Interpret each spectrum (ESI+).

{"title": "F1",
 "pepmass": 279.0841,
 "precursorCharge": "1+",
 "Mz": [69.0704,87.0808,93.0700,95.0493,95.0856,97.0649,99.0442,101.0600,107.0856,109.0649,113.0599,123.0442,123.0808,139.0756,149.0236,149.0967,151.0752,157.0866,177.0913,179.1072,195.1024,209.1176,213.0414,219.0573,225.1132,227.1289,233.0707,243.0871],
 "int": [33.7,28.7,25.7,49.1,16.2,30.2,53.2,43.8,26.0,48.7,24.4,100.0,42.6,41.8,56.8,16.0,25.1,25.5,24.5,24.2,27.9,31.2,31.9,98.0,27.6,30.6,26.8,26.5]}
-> By mass alone: 107.0856 C8H11+, 95.0856 C7H11+, 93.0700 C7H9+, 69.0704 C5H9+. Elutes at 0.5 min.

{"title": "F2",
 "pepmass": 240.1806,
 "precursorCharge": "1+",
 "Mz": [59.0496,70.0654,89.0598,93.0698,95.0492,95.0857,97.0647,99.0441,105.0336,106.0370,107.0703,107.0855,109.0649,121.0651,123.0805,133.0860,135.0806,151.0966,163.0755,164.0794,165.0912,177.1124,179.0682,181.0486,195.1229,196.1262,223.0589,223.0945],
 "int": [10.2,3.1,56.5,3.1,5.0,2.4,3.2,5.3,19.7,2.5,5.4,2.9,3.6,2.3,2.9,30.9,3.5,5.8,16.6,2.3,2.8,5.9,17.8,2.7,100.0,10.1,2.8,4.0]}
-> Losses from the precursor: C2H7N to 195.1229. Tentatively 3,6,9,12-Tetraoxatetradecan-1-ol, CCOCCOCCOCCOCCO (C10H22O5, [M+NH4]+). Class: Organooxygen compounds. Confidence 0.70. Elutes at 0.5 min.
Chance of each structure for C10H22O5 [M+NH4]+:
0.70 3,6,9,12-Tetraoxatetradecan-1-ol, CCOCCOCCOCCOCCO
0.30 something else

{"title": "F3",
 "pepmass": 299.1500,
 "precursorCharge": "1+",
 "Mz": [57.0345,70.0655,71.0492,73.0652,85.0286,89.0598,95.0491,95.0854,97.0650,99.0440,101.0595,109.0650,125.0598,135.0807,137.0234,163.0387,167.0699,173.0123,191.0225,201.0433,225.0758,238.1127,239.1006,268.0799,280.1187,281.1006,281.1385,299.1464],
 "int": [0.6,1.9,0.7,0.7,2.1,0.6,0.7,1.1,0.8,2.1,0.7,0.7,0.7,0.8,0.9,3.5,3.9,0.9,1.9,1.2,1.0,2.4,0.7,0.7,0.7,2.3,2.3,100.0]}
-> Losses from the precursor: H2O to 281.1385. By mass alone: 95.0854 C7H11+, 89.0598 C4H9O2+, 85.0286 C4H5O2+, 70.0655 C4H8N+, 57.0345 C3H5O+. Elutes at 0.5 min.

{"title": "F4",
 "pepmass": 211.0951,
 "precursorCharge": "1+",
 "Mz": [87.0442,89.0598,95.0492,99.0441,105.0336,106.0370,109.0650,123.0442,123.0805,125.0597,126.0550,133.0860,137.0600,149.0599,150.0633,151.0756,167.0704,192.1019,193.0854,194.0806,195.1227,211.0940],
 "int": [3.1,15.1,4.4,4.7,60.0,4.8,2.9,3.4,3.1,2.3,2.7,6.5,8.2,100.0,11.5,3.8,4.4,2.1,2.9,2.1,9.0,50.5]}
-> By mass alone: 89.0598 C4H9O2+. Candidate ion formulas, none certain: C11H15O4+ 0.77. If right, neutral C11H14O4, [M+H]+. Elutes at 0.5 min.

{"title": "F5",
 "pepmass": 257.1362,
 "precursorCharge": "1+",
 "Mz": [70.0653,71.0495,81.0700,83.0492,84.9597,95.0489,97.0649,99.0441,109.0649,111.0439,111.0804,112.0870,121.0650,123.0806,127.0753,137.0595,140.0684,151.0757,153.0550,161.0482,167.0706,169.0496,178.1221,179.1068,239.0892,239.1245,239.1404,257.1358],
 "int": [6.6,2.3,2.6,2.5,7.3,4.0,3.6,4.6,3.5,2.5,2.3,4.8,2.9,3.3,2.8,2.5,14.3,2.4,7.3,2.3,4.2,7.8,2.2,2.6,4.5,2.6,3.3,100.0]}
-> Losses from the precursor: H2O to 239.1245. By mass alone: 81.0700 C6H9+, 70.0653 C4H8N+. Elutes at 0.5 min.

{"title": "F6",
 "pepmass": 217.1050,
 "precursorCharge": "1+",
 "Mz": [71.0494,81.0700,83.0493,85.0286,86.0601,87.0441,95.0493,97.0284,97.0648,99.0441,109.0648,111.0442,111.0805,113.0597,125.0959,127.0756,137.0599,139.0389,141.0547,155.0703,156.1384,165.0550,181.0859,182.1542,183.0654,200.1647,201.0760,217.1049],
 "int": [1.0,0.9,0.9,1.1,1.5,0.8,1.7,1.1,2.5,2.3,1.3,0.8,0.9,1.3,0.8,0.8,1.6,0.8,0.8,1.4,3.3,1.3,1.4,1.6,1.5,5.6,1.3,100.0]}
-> Best ion formula, uncertain: C10H17O5+. Another ion of the same compound would help confirm this. Confidence 0.53. Elutes at 0.5 min.

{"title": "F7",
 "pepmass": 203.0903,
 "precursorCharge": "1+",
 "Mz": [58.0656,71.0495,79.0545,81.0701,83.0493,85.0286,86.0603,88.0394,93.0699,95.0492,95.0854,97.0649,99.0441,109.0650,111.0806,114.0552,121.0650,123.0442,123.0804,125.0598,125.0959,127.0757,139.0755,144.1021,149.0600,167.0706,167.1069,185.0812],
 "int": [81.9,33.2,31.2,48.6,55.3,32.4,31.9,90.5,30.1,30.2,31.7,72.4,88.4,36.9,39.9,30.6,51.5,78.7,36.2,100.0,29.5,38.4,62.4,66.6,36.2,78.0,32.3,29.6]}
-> Losses from the precursor: 2 H2O to 167.0706, 3 H2O to 149.0600, CH2O2 + H2O to 139.0755, C5H8O4 to 71.0495. The ion is C9H15O5+. A better scan would help confirm this. Confidence 0.93. Elutes at 0.5 min.

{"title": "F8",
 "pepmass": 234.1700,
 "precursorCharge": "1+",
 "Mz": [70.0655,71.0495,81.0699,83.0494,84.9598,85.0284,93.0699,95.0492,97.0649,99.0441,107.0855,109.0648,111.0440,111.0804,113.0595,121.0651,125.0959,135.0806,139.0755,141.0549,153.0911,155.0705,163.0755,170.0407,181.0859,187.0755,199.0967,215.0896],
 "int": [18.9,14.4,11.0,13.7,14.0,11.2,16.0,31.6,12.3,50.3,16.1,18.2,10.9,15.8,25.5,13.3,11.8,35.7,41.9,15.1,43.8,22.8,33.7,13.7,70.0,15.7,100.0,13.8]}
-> Ion C11H24NO4+, likely [M+NH4]+ of C11H20O4; structure open. A better scan would help confirm this. Confidence 0.70. Elutes at 0.6 min.

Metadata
Species: Homo sapiens
Instrument: Q Exactive
Study design: Untargeted metabolomics of samples from infants, covering stool, oral, arm skin swabs and colostrum collected over the first days to two weeks of life. The design allows comparison of body sites and of collection days, with solvent blanks and standard mixes as controls.
Method: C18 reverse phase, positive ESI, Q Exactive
Extract: ethanol-water (9:1)
Time: day 3
Material: oral cavity swab
